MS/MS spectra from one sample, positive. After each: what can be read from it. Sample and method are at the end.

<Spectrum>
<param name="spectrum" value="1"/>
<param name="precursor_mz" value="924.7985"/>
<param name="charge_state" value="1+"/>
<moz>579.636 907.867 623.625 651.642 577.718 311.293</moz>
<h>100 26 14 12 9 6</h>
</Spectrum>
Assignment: Best ion formula, uncertain: C59H106NO6+. Retention time: 4254 s.

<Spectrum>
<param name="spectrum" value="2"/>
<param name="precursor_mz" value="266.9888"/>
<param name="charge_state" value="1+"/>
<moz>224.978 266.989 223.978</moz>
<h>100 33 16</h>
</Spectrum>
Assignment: Likely inorganic or metal-containing ion. (p = 0.80). Retention time: 4225 s.

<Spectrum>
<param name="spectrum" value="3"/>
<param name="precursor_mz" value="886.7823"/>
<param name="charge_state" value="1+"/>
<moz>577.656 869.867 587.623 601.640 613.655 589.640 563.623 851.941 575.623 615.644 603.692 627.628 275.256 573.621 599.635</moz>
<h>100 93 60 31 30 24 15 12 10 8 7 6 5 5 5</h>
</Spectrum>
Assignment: Best ion formula, uncertain: C56H104NO6+. Retention time: 4225 s.

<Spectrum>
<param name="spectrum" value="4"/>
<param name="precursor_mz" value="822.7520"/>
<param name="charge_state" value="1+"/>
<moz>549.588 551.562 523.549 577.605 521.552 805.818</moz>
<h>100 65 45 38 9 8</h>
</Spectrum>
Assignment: Best ion formula, uncertain: C51H100NO6+. This scan alone may not settle the call. Retention time: 4242 s.

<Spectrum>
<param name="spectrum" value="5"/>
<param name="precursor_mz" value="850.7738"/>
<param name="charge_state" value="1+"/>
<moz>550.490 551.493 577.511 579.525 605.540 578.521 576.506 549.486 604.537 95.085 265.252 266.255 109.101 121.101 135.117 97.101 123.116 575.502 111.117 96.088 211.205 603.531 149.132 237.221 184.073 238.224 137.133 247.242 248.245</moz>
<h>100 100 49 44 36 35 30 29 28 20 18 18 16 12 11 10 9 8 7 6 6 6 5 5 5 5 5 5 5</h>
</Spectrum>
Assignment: Best ion formula, uncertain: C53H102NO6+. What was isolated is the M+2 isotope of that ion. Retention time: 4228 s.

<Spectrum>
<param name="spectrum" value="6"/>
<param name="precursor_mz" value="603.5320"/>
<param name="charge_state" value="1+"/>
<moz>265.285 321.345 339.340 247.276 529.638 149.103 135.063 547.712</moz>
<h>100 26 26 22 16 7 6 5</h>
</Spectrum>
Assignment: The ion is C39H71O4+. This scan alone may not settle the call. Retention time: 4234 s.

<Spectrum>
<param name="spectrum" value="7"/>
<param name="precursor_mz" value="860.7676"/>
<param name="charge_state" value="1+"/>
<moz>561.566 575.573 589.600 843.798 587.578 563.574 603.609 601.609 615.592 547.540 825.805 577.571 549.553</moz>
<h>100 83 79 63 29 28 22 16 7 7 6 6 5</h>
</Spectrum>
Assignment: Best ion formula, uncertain: C54H102NO6+. Retention time: 4214 s.

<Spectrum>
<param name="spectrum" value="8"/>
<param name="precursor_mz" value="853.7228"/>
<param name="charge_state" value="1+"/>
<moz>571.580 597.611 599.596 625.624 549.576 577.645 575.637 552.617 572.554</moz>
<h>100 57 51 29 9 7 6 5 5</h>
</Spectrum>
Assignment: Likely formula C53H98O6 ([M+Na]+, ion C53H98NaO6+). This scan alone may not settle the call. (p = 0.89). Retention time: 4233 s.
Peak assignments: 599.596 C38H79O4+ | 625.624 C42H82NaO+

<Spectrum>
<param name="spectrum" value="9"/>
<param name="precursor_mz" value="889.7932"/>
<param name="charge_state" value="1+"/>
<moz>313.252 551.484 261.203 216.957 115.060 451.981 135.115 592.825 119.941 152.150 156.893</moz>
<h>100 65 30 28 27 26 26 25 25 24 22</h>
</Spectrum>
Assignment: Best ion formula, uncertain: C55H105N2O6+. This ion alone may not settle the call. Retention time: 4230 s.

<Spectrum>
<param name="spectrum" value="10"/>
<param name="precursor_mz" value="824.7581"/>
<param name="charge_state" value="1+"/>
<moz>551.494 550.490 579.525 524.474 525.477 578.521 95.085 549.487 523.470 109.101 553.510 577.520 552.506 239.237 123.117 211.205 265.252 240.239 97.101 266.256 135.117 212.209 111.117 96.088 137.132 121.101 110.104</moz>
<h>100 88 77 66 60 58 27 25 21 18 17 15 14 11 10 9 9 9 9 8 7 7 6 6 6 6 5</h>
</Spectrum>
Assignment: Best ion formula, uncertain: C51H100NO6+. What was isolated is the M+2 isotope of that ion. Retention time: 4227 s.

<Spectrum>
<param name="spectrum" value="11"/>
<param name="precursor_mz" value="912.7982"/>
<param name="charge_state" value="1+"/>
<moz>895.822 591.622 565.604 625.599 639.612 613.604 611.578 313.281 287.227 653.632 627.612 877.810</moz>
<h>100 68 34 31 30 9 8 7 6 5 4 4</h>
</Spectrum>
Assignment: Best ion formula, uncertain: C58H106NO6+. This scan alone may not settle the call. Some main peaks are unassigned, so the spectrum may be mixed. Retention time: 4250 s.

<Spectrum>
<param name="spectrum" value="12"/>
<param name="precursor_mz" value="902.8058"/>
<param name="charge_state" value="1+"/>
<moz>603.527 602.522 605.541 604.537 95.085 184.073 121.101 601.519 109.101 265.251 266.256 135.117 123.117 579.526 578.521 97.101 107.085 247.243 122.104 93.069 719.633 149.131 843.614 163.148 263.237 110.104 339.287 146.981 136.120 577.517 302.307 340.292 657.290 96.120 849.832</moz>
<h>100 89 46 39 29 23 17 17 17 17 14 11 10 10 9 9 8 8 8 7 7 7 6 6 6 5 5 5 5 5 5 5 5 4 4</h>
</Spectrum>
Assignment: By mass alone: 163.148 C12H19+, 149.131 C11H17+, 135.117 C10H15+, 123.117 C9H15+, 121.101 C9H13+, 109.101 C8H13+, 107.085 C8H11+, 97.101 C7H13+, 95.085 C7H11+, 93.069 C7H9+. Retention time: 4243 s.

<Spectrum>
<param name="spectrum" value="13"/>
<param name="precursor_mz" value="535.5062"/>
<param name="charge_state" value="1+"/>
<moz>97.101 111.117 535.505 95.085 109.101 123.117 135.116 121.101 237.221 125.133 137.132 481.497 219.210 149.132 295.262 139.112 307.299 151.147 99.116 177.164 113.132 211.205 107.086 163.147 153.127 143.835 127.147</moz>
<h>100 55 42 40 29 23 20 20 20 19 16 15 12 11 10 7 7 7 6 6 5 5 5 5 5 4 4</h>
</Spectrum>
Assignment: Best ion formula, uncertain: C35H67O3+. (p = 0.58). Retention time: 4265 s.
Peak assignments: 95.085 C7H11+ | 97.101 C7H13+ | 99.116 C7H15+ | 107.086 C8H11+ | 109.101 C8H13+ | 111.117 C8H15+ | 113.132 C8H17+ | 121.101 C9H13+ | 123.117 C9H15+ | 125.133 C9H17+ | 135.116 C10H15+ | 137.132 C10H17+ | 139.112 C9H15O+ | 149.132 C11H17+ | 151.147 C11H19+ | 153.127 C10H17O+ | 163.147 C12H19+ | 177.164 C13H21+ | 211.205 C14H27O+ | 219.210 C16H27+ | 237.221 C16H29O+ | 295.262 C19H35O2+ | 307.299 C21H39O+ | 481.497 C32H65O2+ loss of C3H2O | 535.505 C35H67O3+ (precursor)

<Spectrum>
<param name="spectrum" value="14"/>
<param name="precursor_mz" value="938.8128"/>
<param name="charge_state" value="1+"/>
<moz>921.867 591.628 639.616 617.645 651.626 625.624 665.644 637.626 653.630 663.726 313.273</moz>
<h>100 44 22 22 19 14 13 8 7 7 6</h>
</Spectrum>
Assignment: Best ion formula, uncertain: C60H108NO6+. (p = 0.79). Retention time: 4252 s.
Peak assignments: 313.273 C19H37O3+ | 637.626 C45H81O+ | 651.626 C42H83O4+ | 665.644 C43H85O4+

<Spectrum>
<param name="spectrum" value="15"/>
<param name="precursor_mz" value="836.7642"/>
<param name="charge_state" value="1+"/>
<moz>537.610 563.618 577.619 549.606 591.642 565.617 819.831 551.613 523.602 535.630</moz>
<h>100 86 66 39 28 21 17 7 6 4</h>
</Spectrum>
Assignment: The ion is C52H102NO6+. This scan alone may not settle the call. Retention time: 4244 s.

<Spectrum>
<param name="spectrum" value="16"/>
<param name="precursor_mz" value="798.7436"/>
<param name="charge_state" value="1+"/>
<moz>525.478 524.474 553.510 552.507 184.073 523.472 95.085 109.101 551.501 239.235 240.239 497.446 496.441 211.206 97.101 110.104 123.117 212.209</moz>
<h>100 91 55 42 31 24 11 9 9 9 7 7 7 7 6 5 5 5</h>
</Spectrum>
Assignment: By mass alone: 109.101 C8H13+, 97.101 C7H13+, 95.085 C7H11+. Retention time: 4229 s.

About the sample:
Sample origin: Homo sapiens
MS platform: LTQ Orbitrap Velos
Study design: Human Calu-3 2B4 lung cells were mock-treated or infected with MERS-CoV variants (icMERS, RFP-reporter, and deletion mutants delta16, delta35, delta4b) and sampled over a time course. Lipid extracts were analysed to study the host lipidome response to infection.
Material: Calu-3 2B4 cells
Method: lipidomics, positive mode
Time: 3 hours
Treatment: MERS-CoV delta16 mutant infection
Title: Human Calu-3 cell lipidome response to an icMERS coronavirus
